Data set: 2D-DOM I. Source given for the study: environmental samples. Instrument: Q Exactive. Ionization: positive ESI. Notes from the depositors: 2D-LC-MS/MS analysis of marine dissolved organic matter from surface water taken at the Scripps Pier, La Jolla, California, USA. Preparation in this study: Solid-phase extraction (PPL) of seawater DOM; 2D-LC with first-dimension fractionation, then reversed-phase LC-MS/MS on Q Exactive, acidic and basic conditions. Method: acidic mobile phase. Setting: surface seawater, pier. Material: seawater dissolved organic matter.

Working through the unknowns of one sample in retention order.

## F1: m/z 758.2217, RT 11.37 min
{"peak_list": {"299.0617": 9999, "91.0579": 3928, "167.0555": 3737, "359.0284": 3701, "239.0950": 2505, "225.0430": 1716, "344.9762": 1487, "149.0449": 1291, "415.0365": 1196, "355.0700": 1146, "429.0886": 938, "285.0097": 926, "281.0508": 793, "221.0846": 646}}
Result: Likely siloxane background ion.

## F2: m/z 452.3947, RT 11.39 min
{"peak_list": {"89.0603": 9999, "133.0859": 7333, "239.1501": [2912, "C10H23O6+"], "85.1016": [2639, "C6H13+"], "435.3686": [2462, "C24H51O6+ loss of NH3"], "149.0236": 2264, "109.1016": [2149, "C8H13+"], "95.0861": [1835, "C7H11+"], "357.2789": 1703, "81.0706": [1562, "C6H9+"], "83.0862": [1494, "C6H11+"], "97.1016": [1092, "C7H13+"], "119.0860": [1034, "C9H11+"], "185.1316": 947}}
Result: Tentative composition C24H54NO6+.
Possible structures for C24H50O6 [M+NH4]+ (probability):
CCCCCCCCCCCCCCOCCOCCOCCOCCOCCO: 0.19
not listed: 0.81

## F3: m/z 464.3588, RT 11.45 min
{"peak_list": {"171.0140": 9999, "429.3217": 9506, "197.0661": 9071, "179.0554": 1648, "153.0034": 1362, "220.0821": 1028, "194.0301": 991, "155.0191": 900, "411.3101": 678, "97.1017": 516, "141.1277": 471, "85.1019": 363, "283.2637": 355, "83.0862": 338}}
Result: Losses from the precursor: H2O + NH3 to 429.3217. Fragments with one fitting formula: 97.1017 C7H13+.

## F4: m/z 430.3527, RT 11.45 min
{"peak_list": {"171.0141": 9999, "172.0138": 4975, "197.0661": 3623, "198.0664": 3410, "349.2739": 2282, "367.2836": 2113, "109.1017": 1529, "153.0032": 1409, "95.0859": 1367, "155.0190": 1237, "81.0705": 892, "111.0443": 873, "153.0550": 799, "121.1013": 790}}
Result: Fragments with one fitting formula: 153.0550 C8H9O3+, 121.1013 C9H13+, 111.0443 C6H7O2+, 109.1017 C8H13+, 95.0859 C7H11+, 81.0705 C6H9+.

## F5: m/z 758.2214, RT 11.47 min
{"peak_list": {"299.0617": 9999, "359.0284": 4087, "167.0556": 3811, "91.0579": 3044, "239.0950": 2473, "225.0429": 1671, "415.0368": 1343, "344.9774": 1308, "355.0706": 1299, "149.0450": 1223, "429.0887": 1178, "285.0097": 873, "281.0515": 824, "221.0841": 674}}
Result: Likely siloxane background ion.

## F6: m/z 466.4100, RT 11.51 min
{"peak_list": {"89.0603": 9999, "133.0861": 7265, "239.1490": [6367, "C10H23O6+"], "85.1018": [2018, "C6H13+"], "177.1122": 1332, "449.3846": [776, "C25H53O6+ loss of NH3"], "151.0967": [584, "C6H15O4+"], "195.1228": [576, "C8H19O5+"], "107.0706": 360, "117.0912": 312, "99.1172": 253, "447.3493": 209, "83.0860": 176, "130.0868": 170}}
Result: Tentatively CCCCCCCCCCCCCCCOCCOCCOCCOCCOCCO or a related isomer (C25H52O6, [M+NH4]+). Likely class: Organooxygen compounds.
Possible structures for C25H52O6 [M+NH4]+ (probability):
CCCCCCCCCCCCCCCOCCOCCOCCOCCOCCO: 0.53
not listed: 0.47

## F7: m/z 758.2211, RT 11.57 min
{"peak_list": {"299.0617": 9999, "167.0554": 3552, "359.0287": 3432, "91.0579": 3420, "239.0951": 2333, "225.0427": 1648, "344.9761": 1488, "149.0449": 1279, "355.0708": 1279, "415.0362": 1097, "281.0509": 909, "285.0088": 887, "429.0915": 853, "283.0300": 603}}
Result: Likely siloxane background ion.

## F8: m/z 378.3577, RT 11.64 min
{"peak_list": {"89.0603": 9999, "151.0965": [8100, "C6H15O4+"], "133.0860": 3200, "149.0231": 2751, "85.1016": [1783, "C6H13+"], "361.3317": [1387, "C21H45O4+ loss of NH3"], "150.0270": 1116, "107.0708": [678, "C4H11O3+"], "99.1169": 360, "155.1800": 325, "88.1014": 214}}
Result: Tentatively 2-[2-(2-pentadecoxyethoxy)ethoxy]ethanol, CCCCCCCCCCCCCCCOCCOCCOCCO or a related isomer (C21H44O4, [M+NH4]+). Likely class: Organooxygen compounds.
Possible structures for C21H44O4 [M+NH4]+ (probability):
2-[2-(2-pentadecoxyethoxy)ethoxy]ethanol, CCCCCCCCCCCCCCCOCCOCCOCCO: 0.65
not listed: 0.35

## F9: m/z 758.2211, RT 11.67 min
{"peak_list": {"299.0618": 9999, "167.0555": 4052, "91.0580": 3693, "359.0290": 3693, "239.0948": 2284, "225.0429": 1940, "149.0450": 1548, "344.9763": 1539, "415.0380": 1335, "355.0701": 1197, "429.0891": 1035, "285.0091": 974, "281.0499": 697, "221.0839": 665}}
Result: Likely siloxane background ion.

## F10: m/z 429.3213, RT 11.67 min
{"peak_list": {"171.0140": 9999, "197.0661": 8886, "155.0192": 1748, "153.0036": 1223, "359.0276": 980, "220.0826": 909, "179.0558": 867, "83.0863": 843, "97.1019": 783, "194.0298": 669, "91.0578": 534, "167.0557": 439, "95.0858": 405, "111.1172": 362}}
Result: Fragments with one fitting formula: 97.1019 C7H13+, 83.0863 C6H11+.

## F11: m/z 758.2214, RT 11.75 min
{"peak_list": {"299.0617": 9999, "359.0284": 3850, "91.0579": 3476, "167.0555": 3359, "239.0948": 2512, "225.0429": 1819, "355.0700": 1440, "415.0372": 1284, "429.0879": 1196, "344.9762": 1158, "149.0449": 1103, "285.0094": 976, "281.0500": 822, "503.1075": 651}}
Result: Likely siloxane background ion.

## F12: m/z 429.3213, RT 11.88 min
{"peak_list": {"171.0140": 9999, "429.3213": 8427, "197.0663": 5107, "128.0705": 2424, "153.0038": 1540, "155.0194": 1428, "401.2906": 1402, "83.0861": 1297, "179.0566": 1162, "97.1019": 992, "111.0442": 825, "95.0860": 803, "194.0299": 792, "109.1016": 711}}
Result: Losses from the precursor: C2H4 to 401.2906. Fragments with one fitting formula: 111.0442 C6H7O2+, 109.1016 C8H13+, 97.1019 C7H13+, 95.0860 C7H11+, 83.0861 C6H11+.

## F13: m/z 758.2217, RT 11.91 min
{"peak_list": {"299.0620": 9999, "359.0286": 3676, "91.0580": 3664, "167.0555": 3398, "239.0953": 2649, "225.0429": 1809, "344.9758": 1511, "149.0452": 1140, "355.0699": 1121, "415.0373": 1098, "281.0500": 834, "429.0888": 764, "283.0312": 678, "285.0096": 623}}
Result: Likely siloxane background ion.

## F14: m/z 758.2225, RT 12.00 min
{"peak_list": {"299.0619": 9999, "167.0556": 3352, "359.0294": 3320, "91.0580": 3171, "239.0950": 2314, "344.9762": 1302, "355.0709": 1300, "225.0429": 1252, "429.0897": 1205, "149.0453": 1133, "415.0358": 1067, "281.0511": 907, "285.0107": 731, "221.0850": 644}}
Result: Likely siloxane background ion.

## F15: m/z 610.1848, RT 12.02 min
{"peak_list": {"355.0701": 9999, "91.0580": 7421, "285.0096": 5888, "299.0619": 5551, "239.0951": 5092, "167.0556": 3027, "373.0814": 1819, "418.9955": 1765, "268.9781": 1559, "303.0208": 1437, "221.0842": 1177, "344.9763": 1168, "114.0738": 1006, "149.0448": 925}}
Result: Likely siloxane background ion.
